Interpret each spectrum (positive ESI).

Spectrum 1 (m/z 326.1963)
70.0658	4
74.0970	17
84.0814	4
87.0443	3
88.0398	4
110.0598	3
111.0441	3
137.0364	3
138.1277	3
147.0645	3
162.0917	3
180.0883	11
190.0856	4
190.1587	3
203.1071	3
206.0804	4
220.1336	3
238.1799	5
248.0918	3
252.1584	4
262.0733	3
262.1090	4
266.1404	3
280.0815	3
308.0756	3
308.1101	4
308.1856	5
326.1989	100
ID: Tentative composition C17H28NO5+. (p = 0.54). Observed at 1.6 min.
Structure candidates for C17H27NO5 [M+H]+, most likely first: Awajanomycin, CCCCCCCC(O)C=CC1C2OC(=O)C1(O)C(=O)NC2C (0.12); other (0.88)
Peaks: 70.0658 C4H8N+; 74.0970 C4H12N+; 84.0814 C5H10N+; 87.0443 C4H7O2+; 88.0398 C3H6NO2+; 110.0598 C6H8NO+; 111.0441 C6H7O2+; 138.1277 C9H16N+; 162.0917 C10H12NO+; 190.1587 C13H20N+; 220.1336 C13H18NO2+; 238.1799 C14H24NO2+ (loss of C3H4O3); 308.1856 C17H26NO4+ (loss of H2O); 326.1989 precursor

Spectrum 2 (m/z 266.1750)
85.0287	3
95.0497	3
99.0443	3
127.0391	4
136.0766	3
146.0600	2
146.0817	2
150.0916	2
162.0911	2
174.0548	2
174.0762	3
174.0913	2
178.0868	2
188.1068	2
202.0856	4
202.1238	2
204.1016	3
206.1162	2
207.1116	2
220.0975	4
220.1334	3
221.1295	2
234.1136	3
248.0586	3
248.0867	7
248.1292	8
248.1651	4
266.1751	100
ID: C15H24NO3+; most likely C15H23NO3 as [M+H]+. No structure assigned. (p = 0.87). Observed at 1.6 min.
Peaks: 85.0287 C4H5O2+; 95.0497 C6H7O+; 99.0443 C5H7O2+; 127.0391 C6H7O3+; 136.0766 C8H10NO+; 146.0600 C9H8NO+; 146.0817 C6H12NO3+; 150.0916 C9H12NO+; 162.0911 C10H12NO+; 178.0868 C10H12NO2+ (loss of C5H12O); 188.1068 C12H14NO+ (loss of C3H10O2); 202.1238 C13H16NO+ (loss of C2H8O2); 204.1016 C12H14NO2+ (loss of C3H10O); 220.1334 C13H18NO2+ (loss of C2H6O); 248.1651 C15H22NO2+ (loss of H2O); 266.1751 precursor

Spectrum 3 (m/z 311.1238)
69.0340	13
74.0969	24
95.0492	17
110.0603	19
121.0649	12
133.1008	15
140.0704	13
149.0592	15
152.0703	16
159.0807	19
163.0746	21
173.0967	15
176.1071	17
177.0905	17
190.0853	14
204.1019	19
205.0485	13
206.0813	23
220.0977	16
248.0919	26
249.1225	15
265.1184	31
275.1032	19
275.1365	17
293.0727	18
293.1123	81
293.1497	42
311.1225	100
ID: Neutral losses: 2 H2O to 275.1032, CH2O2 to 265.1184. Small ions: 121.0649 C8H9O+, 110.0603 C6H8NO+, 95.0492 C6H7O+, 74.0969 C4H12N+, 69.0340 C4H5O+. Observed at 1.6 min.

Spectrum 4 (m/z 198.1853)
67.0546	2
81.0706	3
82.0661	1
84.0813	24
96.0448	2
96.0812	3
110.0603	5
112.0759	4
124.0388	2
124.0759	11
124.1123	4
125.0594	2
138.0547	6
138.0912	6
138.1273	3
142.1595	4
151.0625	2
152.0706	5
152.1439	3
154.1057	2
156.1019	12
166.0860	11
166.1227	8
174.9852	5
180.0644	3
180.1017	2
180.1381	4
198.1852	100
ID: Tentative composition C12H24NO+. The call may need more than this one scan. Observed at 1.5 min.

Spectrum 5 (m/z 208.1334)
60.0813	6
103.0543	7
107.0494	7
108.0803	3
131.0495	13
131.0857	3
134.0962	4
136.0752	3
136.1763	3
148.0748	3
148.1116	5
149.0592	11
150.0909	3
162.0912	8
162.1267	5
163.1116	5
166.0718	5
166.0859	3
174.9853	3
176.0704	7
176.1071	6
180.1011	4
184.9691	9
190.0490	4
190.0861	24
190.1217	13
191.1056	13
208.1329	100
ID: The ion is C12H18NO2+. This scan alone may not settle the call. Observed at 1.5 min.

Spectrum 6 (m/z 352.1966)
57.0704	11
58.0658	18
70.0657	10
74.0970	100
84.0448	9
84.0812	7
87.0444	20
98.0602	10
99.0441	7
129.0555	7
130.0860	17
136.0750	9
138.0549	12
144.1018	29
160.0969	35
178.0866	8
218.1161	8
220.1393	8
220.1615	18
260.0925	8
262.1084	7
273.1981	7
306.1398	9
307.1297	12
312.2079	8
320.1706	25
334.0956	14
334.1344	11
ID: Tentative composition C15H30NO8+. (p = 0.54). Observed at 1.5 min.
Peaks: 57.0704 C4H9+; 58.0658 C3H8N+; 70.0657 C4H8N+; 74.0970 C4H12N+; 84.0448 C4H6NO+; 84.0812 C5H10N+; 87.0444 C4H7O2+; 98.0602 C5H8NO+; 99.0441 C5H7O2+; 129.0555 C6H9O3+; 130.0860 C6H12NO2+; 136.0750 C8H10NO+; 138.0549 C7H8NO2+; 144.1018 C7H14NO2+; 160.0969 C7H14NO3+; 178.0866 C10H12NO2+; 320.1706 C14H26NO7+ (loss of CH4O)

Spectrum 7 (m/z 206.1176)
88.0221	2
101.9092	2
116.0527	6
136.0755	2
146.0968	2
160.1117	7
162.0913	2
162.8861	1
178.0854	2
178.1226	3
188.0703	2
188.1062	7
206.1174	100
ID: The ion is C12H16NO2+. Observed at 1.4 min.

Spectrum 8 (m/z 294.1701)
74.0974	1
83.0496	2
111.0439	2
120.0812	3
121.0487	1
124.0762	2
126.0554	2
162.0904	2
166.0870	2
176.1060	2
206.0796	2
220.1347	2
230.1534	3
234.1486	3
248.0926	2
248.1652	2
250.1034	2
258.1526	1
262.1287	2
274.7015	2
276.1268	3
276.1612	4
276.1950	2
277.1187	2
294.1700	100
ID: The ion is C16H24NO4+. Observed at 1.5 min.

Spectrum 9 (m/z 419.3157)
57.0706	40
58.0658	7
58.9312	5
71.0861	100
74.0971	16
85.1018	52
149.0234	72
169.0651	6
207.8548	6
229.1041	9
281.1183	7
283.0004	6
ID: C26H43O4+; most likely C26H42O4 as [M+H]+. No structure assigned. Likely class: Benzene and substituted derivatives. (p = 0.95). Observed at 1.6 min.
Structure candidates for C26H42O4 [M+H]+, most likely first: Diisononyl phthalate, CC(C)CCCCCCOC(=O)c1ccccc1C(=O)OCCCCCCC(C)C (0.30); Bis(3,5,5-trimethylhexyl) phthalate, CC(CCOC(=O)c1ccccc1C(=O)OCCC(C)CC(C)(C)C)CC(C)(C)C (0.05); bis(2,4-dimethylheptyl) benzene-1,2-dicarboxylate, CCCC(C)CC(C)COC(=O)c1ccccc1C(=O)OCC(C)CC(C)CCC (0.03); other (0.62)
Peaks: 57.0706 C4H9+; 71.0861 C5H11+; 85.1018 C6H13+; 149.0234 C8H5O3+; 169.0651 C12H9O+

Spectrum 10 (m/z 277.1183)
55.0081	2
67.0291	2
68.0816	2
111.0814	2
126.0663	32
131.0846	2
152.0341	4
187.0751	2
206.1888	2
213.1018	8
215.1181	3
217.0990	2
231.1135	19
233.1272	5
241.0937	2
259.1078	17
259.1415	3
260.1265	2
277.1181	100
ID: Tentative composition C14H17N2O4+. This ion alone may not settle the call. (p = 0.89). Observed at 1.4 min.
Peaks: 67.0291 C3H3N2+; 111.0814 C7H11O+; 152.0341 C7H6NO3+; 187.0751 C12H11O2+ (loss of C2H6N2O2); 213.1018 C13H13N2O+ (loss of CH2O2 + H2O); 215.1181 C13H15N2O+ (loss of CH2O3); 231.1135 C13H15N2O2+ (loss of CH2O2); 259.1078 C14H15N2O3+ (loss of H2O); 277.1181 precursor

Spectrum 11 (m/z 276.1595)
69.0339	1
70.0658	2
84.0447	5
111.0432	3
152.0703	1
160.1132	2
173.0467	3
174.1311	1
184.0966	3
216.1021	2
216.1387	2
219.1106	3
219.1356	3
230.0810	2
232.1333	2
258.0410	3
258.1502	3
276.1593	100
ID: Tentative composition C16H22NO3+. (p = 0.88). Observed at 1.6 min.
Peaks: 69.0339 C4H5O+; 70.0658 C4H8N+; 84.0447 C4H6NO+; 152.0703 C8H10NO2+; 160.1132 C11H14N+; 173.0467 C10H7NO2+•; 184.0966 C9H14NO3+ (loss of C7H8); 216.1021 C13H14NO2+ (loss of C3H8O); 216.1387 C14H18NO+ (loss of C2H4O2); 232.1333 C14H18NO2+ (loss of C2H4O); 258.1502 C16H20NO2+ (loss of H2O); 276.1593 precursor

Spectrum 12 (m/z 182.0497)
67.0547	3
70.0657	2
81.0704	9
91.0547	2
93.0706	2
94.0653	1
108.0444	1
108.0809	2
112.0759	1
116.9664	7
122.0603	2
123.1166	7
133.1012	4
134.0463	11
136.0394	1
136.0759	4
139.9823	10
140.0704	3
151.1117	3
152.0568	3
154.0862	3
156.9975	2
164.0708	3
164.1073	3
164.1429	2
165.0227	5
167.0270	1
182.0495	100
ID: C6H8N5S+; most likely C6H7N5S as [M+H]+. No structure assigned. Observed at 1.6 min.

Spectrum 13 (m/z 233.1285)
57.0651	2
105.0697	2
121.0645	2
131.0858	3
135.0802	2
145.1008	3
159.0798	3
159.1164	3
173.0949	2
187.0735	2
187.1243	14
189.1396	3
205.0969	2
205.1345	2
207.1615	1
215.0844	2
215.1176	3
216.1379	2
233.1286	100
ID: C13H17N2O2+; most likely C13H16N2O2 as [M+H]+. No structure assigned. (p = 0.71). Observed at 1.4 min.
Peaks: 105.0697 C8H9+; 121.0645 C8H9O+; 131.0858 C10H11+; 135.0802 C9H11O+ (loss of C4H6N2O); 145.1008 C11H13+ (loss of C2H4N2O2); 159.1164 C12H15+ (loss of CH2N2O2); 187.1243 C12H15N2+ (loss of CH2O2); 189.1396 C12H17N2+ (loss of CO2); 205.0969 C11H13N2O2+ (loss of C2H4); 205.1345 C12H17N2O+ (loss of CO); 215.1176 C13H15N2O+ (loss of H2O); 233.1286 precursor

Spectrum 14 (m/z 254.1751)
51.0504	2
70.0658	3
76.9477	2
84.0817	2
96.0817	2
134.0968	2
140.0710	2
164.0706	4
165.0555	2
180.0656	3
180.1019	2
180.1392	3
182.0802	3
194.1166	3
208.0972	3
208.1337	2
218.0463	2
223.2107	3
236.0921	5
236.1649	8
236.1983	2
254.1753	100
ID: Tentative composition C14H24NO3+. Observed at 1.4 min.

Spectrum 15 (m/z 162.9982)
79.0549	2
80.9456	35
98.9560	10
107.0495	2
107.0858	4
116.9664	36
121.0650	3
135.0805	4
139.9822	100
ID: Reads as inorganic or metal-containing ion. (p = 0.80). Observed at 1.5 min.

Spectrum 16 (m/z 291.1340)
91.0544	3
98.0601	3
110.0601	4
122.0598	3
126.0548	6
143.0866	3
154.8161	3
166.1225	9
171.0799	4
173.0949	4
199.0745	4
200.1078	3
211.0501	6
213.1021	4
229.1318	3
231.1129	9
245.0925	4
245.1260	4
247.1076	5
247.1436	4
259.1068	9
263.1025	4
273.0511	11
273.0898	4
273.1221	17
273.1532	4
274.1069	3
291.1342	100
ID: C15H19N2O4+; most likely C15H18N2O4 as [M+H]+. No structure assigned. Observed at 1.6 min.

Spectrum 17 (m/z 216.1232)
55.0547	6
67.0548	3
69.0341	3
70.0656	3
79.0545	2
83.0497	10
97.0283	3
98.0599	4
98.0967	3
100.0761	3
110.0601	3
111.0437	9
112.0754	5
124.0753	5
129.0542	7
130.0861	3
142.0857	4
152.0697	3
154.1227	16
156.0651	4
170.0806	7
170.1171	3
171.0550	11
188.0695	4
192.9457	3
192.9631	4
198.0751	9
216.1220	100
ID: Neutral losses: CH2O2 to 170.1171, C6H10O4 to 70.0656. Small ions: 154.1227 C9H16NO+, 130.0861 C6H12NO2+, 110.0601 C6H8NO+, 100.0761 C5H10NO+, 98.0967 C6H12N+, 98.0599 C5H8NO+, 97.0283 C5H5O2+, 83.0497 C5H7O+, 79.0545 C6H7+, 70.0656 C4H8N+, 69.0341 C4H5O+, 67.0548 C5H7+, 55.0547 C4H7+. Commonly read as 70.0656 (proline immonium), though other structures fit. Observed at 1.7 min.

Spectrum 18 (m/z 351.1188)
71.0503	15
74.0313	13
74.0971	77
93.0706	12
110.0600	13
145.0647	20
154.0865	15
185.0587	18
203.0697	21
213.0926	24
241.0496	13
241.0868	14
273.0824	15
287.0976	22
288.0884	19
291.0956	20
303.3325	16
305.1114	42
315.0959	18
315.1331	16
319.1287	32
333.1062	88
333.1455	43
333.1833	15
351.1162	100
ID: Tentative composition C16H19N2O7+. The call may need more than this one scan. Observed at 1.7 min.

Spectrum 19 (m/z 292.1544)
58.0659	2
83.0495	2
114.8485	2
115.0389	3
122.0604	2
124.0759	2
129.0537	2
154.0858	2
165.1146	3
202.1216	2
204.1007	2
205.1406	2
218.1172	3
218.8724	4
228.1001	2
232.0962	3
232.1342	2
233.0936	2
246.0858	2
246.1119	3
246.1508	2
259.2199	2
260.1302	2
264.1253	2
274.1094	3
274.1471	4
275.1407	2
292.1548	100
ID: C16H22NO4+; most likely C16H21NO4 as [M+H]+. No structure assigned. Observed at 1.7 min.

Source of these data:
Source given for the study: environmental samples
Mass spectrometer: Q Exactive HF
Preparation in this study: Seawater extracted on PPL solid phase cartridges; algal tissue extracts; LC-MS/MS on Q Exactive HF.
This injection: water position: Benthos; extract: PPL solid phase extraction; material: seawater dissolved organic matter; setting: kelp forest site 2
Title: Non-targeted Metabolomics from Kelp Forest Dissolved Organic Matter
